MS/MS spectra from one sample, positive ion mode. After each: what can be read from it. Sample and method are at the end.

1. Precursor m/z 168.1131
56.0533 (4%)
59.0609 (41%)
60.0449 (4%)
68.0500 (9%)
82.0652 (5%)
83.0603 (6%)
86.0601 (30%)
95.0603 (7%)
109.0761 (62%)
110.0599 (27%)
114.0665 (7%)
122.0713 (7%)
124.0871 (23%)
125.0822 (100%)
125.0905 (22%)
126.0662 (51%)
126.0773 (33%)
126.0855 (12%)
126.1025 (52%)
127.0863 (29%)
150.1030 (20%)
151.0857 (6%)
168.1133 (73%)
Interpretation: Composition C8H14N3O+; not identified further. Confidence 0.96. Eluted at 9.5 min.
Peak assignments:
- m/z 168.1133 precursor
- m/z 151.0857 C8H11N2O+ loss of NH3
- m/z 150.1030 C8H12N3+ loss of H2O
- m/z 127.0863 C6H11N2O+ loss of C2H3N
- m/z 126.1025 C6H12N3+ loss of C2H2O
- m/z 126.0662 C5H8N3O+ loss of C3H6
- m/z 124.0871 C6H10N3+ loss of C2H4O
- m/z 122.0713 C6H8N3+ loss of C2H6O
- m/z 114.0665 C4H8N3O+ loss of C4H6
- m/z 110.0599 C6H8NO+ loss of C2H6N2
- m/z 109.0761 C6H9N2+ loss of C2H5NO
- m/z 95.0603 C5H7N2+ loss of C3H7NO
- m/z 86.0601 C4H8NO+ loss of C4H6N2
- m/z 83.0603 C4H7N2+ loss of C4H7NO
- m/z 82.0652 C5H8N+ loss of C3H6N2O
- m/z 68.0500 C4H6N+ loss of C4H8N2O
- m/z 60.0449 C2H6NO+ loss of C6H8N2
- m/z 59.0609 C2H7N2+ loss of C6H7NO

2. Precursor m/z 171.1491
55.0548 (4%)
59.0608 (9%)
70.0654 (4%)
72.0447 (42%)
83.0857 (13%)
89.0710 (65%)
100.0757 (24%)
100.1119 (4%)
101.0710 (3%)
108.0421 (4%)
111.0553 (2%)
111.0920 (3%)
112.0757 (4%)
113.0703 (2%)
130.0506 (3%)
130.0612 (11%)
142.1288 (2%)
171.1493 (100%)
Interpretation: Tentatively 3-Cyclohexyl-1,1-dimethylurea, CN(C)C(=O)NC1CCCCC1 or a related isomer (C9H18N2O, [M+H]+). Confidence 0.56. Eluted at 9.4 min.
Peak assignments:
- m/z 171.1493 precursor
- m/z 112.0757 C6H10NO+ loss of C3H9N
- m/z 111.0920 C6H11N2+ loss of C3H8O
- m/z 101.0710 C4H9N2O+ loss of C5H10
- m/z 100.1119 C6H14N+ loss of C3H5NO
- m/z 100.0757 C5H10NO+ loss of C4H9N
- m/z 89.0710 C3H9N2O+ loss of C6H10
- m/z 83.0857 C6H11+ loss of C3H8N2O
- m/z 72.0447 C3H6NO+ loss of C6H13N
- m/z 70.0654 C4H8N+ loss of C5H11NO
- m/z 59.0608 C2H7N2+ loss of C7H12O
- m/z 55.0548 C4H7+ loss of C5H12N2O
Chance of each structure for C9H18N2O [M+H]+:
- 3-Cyclohexyl-1,1-dimethylurea, CN(C)C(=O)NC1CCCCC1 0.44
- not listed 0.56

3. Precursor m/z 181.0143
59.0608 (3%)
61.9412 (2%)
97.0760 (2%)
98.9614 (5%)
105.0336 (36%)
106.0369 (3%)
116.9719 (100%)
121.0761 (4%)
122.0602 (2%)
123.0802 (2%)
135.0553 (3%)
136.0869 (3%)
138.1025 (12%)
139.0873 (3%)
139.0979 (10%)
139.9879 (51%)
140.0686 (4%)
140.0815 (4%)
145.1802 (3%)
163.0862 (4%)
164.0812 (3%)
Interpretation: Reads as inorganic or metal-containing ion. Confidence 0.80. Eluted at 9.5 min.

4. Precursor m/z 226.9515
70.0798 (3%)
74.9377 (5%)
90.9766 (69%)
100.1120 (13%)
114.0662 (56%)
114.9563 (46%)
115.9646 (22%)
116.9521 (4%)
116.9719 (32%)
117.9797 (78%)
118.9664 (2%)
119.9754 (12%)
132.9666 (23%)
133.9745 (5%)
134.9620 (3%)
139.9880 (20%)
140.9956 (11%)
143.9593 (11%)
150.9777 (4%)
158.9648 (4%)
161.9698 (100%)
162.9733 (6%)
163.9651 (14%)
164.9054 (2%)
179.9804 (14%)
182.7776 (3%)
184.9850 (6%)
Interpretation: Reads as inorganic or metal-containing ion. Confidence 0.80. Eluted at 9.5 min.

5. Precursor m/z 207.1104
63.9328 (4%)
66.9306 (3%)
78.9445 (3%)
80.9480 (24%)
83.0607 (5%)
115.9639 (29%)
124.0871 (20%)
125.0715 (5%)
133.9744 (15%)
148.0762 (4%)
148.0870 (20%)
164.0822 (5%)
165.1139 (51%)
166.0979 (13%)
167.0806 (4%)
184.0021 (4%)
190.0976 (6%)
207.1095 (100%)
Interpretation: Fragments with one fitting formula: 125.0715 C6H9N2O+, 83.0607 C4H7N2+. Eluted at 9.4 min.

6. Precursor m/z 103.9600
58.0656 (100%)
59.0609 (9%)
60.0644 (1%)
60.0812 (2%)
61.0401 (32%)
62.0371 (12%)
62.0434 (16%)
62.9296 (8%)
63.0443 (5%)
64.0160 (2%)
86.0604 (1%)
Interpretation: No annotation. Eluted at 9.5 min.

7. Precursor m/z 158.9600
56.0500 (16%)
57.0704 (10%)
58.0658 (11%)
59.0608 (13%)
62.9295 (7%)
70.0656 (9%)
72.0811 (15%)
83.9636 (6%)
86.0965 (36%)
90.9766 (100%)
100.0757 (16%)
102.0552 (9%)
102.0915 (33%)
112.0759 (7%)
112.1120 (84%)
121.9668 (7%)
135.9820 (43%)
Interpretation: Reads as inorganic or metal-containing ion. A better scan would help confirm this. Confidence 0.78. Eluted at 9.4 min.

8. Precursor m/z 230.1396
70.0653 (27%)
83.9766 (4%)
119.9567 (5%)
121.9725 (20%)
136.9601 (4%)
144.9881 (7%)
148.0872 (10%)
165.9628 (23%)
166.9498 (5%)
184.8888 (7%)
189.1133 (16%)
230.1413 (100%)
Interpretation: Best ion formula, uncertain: C12H16N5+. Another ion of the same compound would help confirm this. Eluted at 9.3 min.

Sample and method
Sample origin: Homo sapiens
Mass spectrometer: Q Exactive
Preparation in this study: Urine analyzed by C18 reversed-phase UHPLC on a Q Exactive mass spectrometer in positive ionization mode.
Material: urine
Clinical group: healthy
Method: C18 RP-UHPLC positive mode, Q Exactive
Data set: SEED Grants - - Urine
MassIVE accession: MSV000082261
